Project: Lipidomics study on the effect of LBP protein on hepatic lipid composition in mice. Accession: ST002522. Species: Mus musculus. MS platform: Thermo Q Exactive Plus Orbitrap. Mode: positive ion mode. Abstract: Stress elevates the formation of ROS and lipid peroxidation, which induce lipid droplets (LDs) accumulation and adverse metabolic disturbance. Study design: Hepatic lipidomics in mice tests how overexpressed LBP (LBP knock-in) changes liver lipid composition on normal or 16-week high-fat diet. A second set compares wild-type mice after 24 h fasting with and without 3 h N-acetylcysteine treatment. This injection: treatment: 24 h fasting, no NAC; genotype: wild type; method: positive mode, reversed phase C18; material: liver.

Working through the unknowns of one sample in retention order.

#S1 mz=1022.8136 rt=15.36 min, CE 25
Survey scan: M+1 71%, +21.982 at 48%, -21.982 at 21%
81.0704 10 C6H9+
91.0544 9 C7H7+
93.0704 14 C7H9+
95.0858 8 C7H11+
102.1280 39
104.0709 16
105.0704 9 C8H9+
107.0855 9 C8H11+
119.0854 8 C9H11+
121.1007 8 C9H13+
122.0811 100
131.0859 7 C10H11+
133.1013 8 C10H13+
301.2388 31 C17H33O4+
ID: Best ion formula, uncertain: C67H108NO6+. This spectrum alone may not be enough to confirm it. Estimated probability 0.63.

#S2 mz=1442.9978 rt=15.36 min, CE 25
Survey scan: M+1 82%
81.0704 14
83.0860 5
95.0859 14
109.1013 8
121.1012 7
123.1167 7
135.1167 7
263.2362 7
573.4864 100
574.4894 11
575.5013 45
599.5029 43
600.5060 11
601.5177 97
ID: The ion is C79H146NO17P2+. Some main peaks are unassigned, so the spectrum may be mixed.

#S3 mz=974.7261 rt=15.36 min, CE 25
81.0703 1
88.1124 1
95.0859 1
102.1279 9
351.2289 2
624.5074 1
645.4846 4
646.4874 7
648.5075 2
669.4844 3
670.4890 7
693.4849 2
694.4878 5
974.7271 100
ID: The ion is C63H98NaO6+. What was isolated is the M+1 isotope of that ion. The spectrum may be mixed.

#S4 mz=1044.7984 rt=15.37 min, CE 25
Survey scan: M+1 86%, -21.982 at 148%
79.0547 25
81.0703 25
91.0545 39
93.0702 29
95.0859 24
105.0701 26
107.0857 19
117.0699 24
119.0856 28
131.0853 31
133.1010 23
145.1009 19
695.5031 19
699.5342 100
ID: Low-mass fragments fit 145.1009 C11H13+, 133.1010 C10H13+, 131.0853 C10H11+, 119.0856 C9H11+, 117.0699 C9H9+, 107.0857 C8H11+, 105.0701 C8H9+, 95.0859 C7H11+, 93.0702 C7H9+, 91.0545 C7H7+, 81.0703 C6H9+, 79.0547 C6H7+.

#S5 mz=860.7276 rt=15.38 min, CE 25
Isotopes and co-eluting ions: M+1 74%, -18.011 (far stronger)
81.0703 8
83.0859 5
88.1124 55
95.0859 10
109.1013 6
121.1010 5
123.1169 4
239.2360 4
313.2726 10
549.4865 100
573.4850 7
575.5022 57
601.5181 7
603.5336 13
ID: Low-mass fragments fit 109.1013 C8H13+, 95.0859 C7H11+, 88.1124 C5H14N+, 81.0703 C6H9+.

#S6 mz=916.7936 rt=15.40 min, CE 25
79.0547 25 C6H7+
81.0703 57 C6H9+
91.0545 34 C7H7+
93.0702 28 C7H9+
95.0858 53 C7H11+
109.1014 30 C8H13+
119.0856 28 C9H11+
121.1011 33 C9H13+
135.1166 27 C10H15+
571.4715 52 C37H63O4+
573.4862 57
601.5179 37 C39H69O4+
603.5340 76 C39H71O4+
617.5153 100 C39H69O5+
ID: Best ion formula, uncertain: C57H106NO7+. The spectrum may be mixed.

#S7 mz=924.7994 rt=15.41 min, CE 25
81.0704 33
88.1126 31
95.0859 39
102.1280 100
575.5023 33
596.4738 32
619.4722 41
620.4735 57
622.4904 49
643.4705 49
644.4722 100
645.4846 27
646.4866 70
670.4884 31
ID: Best ion formula, uncertain: C59H106NO6+. The spectrum may be mixed.

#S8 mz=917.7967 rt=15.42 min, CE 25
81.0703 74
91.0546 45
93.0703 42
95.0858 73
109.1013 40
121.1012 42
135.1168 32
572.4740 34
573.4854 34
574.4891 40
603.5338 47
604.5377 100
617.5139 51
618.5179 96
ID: Best ion formula, uncertain: C57H106NO7+. What was isolated is the M+1 isotope of that ion. Estimated probability 0.79. The spectrum may be mixed.

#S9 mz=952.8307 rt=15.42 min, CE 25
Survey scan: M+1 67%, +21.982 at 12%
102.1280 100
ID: Best ion formula, uncertain: C61H110NO6+. This scan alone may not settle the call. Estimated probability 0.90.

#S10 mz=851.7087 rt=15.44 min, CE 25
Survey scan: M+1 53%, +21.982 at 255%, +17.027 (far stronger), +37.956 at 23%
81.0704 17 C6H9+
95.0858 16 C7H11+
109.1013 9 C8H13+
121.1012 9 C9H13+
135.1167 8 C10H15+
261.2209 11 C18H29O+
337.2729 12 C21H37O3+
497.4343 10 C34H57O2+
571.4710 31 C37H63O4+
573.4864 7 C37H65O4+
597.4872 16 C39H65O4+
599.5028 15 C39H67O4+
833.7004 9 C55H93O5+ loss of H2O
851.7105 100 C55H95O6+ (precursor)
ID: Ion C55H95O6+, likely [M+H]+ of C55H94O6; structure open. Likely class: Glycerolipids. Estimated probability 0.89.

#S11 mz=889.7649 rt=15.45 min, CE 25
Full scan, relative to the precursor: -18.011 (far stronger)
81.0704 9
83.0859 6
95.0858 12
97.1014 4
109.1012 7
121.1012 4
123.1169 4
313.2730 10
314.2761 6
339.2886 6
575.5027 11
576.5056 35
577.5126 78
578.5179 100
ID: The ion is C55H102NO7+. Likely class: Glycerolipids. What was isolated is the M+1 isotope of that ion. Estimated probability 0.93.

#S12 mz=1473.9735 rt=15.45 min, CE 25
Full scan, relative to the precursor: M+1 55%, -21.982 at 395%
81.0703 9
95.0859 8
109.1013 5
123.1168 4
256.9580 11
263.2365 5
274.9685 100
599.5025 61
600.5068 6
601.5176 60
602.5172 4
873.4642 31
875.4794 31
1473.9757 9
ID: Likely the lipid CL 72:7 (C81H144O17P2, [M+Na]+). Some main peaks are unassigned, so the spectrum may be mixed.

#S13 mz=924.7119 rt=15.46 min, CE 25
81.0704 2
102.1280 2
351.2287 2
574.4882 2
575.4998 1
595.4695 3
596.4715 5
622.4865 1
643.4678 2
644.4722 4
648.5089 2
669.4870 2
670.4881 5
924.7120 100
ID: The ion is C59H96NaO6+. What was isolated is the M+1 isotope of that ion. The spectrum may be mixed.

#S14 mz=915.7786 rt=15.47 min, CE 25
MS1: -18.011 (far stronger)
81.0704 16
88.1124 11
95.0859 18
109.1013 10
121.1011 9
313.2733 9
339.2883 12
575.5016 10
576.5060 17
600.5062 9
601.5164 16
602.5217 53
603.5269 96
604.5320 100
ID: Best ion formula, uncertain: C57H104NO7+. What was isolated is the M+1 isotope of that ion.

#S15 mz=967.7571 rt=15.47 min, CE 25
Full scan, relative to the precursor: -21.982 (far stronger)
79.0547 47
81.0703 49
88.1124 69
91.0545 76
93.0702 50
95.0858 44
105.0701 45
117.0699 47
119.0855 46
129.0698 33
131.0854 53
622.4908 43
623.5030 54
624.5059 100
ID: The ion is C63H100NO6+. Likely class: Glycerolipids. What was isolated is the M+1 isotope of that ion. Estimated probability 0.93.

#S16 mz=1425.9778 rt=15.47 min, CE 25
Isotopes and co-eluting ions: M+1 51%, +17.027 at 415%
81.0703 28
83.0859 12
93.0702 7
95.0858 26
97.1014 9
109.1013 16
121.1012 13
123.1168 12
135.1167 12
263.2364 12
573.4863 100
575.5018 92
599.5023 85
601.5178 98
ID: The ion is C79H143O17P2+. Some main peaks are unassigned, so the spectrum may be mixed.

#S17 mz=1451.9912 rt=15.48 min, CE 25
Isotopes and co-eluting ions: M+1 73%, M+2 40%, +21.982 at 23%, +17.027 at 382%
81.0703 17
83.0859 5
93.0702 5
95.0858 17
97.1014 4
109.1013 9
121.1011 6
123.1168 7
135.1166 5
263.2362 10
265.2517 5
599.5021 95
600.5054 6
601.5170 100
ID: The ion is C81H145O17P2+. Some main peaks are unassigned, so the spectrum may be mixed.

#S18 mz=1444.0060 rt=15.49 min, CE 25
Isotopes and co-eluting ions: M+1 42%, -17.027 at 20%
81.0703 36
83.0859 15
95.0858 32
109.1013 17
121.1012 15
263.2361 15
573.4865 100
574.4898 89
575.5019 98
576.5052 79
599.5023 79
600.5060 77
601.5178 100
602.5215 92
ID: The ion is C79H146NO17P2+. What was isolated is the M+1 isotope of that ion.

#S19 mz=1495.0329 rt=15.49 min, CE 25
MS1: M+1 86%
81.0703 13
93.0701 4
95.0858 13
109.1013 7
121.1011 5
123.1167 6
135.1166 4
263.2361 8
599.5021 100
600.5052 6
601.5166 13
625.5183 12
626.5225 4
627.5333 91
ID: Best ion formula, uncertain: C83H150NO17P2+. Some main peaks are unassigned, so the spectrum may be mixed.

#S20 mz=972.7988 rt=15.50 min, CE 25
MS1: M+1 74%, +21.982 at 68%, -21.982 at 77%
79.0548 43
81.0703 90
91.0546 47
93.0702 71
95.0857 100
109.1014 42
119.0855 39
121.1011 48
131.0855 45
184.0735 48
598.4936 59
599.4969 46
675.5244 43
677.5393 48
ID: Low-mass fragments fit 131.0855 C10H11+, 121.1011 C9H13+, 119.0855 C9H11+, 109.1014 C8H13+, 95.0857 C7H11+, 93.0702 C7H9+, 91.0546 C7H7+, 81.0703 C6H9+, 79.0548 C6H7+.

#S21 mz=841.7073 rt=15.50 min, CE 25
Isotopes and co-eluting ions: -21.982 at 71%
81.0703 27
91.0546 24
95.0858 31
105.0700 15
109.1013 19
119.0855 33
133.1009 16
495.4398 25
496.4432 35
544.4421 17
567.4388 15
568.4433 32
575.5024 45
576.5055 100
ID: The ion is C53H94NO6+. Likely class: Glycerolipids. What was isolated is the M+1 isotope of that ion. Estimated probability 0.98.

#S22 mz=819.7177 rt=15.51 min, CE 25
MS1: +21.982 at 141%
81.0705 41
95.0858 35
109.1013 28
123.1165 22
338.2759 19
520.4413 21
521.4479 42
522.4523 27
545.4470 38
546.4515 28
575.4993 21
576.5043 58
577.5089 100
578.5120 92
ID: Low-mass fragments fit 123.1165 C9H15+, 109.1013 C8H13+, 95.0858 C7H11+, 81.0705 C6H9+.

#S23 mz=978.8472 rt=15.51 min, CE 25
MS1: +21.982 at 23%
102.1279 100 C6H16N+
ID: The ion is C63H112NO6+. This scan alone may not settle the call. Estimated probability 0.90.

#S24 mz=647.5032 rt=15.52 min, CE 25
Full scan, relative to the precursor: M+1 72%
79.0547 19 C6H7+
81.0703 35 C6H9+
91.0546 23 C7H7+
93.0702 22 C7H9+
95.0858 31 C7H11+
105.0700 15 C8H9+
107.0857 13 C8H11+
109.1013 15 C8H13+
117.0699 11 C9H9+
119.0856 15 C9H11+
121.1012 12 C9H13+
131.0854 15 C10H11+
133.1010 13 C10H13+
647.5024 100 C43H67O4+ (precursor)
ID: Ion C43H67O4+, likely [M+H-H2O]+ of C43H68O5; structure open. Estimated probability 0.86.

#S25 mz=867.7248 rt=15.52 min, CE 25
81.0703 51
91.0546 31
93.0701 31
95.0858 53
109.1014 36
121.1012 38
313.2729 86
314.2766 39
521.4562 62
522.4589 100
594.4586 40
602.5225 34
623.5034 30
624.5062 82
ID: The ion is C55H96NO6+. Likely class: Glycerolipids. What was isolated is the M+1 isotope of that ion. Estimated probability 0.98.

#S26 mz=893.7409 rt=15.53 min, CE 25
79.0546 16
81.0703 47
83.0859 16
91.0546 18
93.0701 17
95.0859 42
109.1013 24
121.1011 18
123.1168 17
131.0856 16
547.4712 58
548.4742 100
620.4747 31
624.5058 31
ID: The ion is C57H98NO6+. Likely class: Glycerolipids. What was isolated is the M+1 isotope of that ion. Estimated probability 0.97.

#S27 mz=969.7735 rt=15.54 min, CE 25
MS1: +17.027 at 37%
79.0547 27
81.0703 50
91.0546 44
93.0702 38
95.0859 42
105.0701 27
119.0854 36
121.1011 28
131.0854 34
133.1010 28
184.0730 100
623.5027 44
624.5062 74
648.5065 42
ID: Low-mass fragments fit 133.1010 C10H13+, 131.0854 C10H11+, 121.1011 C9H13+, 119.0854 C9H11+, 105.0701 C8H9+, 95.0859 C7H11+, 93.0702 C7H9+, 91.0546 C7H7+, 81.0703 C6H9+, 79.0547 C6H7+.

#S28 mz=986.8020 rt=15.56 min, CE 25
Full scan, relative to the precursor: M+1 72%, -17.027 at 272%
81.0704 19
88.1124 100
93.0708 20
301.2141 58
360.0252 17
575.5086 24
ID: Low-mass fragments fit 93.0708 C7H9+, 88.1124 C5H14N+, 81.0704 C6H9+.

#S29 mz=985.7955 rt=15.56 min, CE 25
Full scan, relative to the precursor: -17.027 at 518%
88.1121 96 C5H14N+
91.0543 70 C7H7+
93.0700 60 C7H9+
95.0858 60 C7H11+
110.9427 52
121.1006 56 C9H13+
131.0852 81 C10H11+
201.1008 55
231.2658 58
231.2908 51
597.4782 58 C41H61N2O+
639.5239 100
650.3123 56
957.9214 52
ID: Best ion formula, uncertain: C63H105N2O6+. This ion alone may not settle the call. Estimated probability 0.78.
